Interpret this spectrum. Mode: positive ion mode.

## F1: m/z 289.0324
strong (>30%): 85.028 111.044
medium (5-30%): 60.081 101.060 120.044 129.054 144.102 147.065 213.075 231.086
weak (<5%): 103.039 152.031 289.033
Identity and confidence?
By mass alone: 147.065 C6H11O4+, 129.054 C6H9O3+, 111.044 C6H7O2+, 101.060 C5H9O2+, 85.028 C4H5O2+, 60.081 C3H10N+. Often a marker: 85.028 (the acylcarnitine marker); isomers are possible. Candidate ion formulas, none certain: C8H10N4O6P+, score 0.31. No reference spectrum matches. It comes off at 0.5 min.

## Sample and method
Sample origin: Mus musculus
Acquired on: Q Exactive
Preparation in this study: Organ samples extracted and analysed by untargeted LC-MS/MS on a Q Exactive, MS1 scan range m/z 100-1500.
Run details: sex: female; material: liver
Dataset: ABX 3D Mouse Plates 22-28
MassIVE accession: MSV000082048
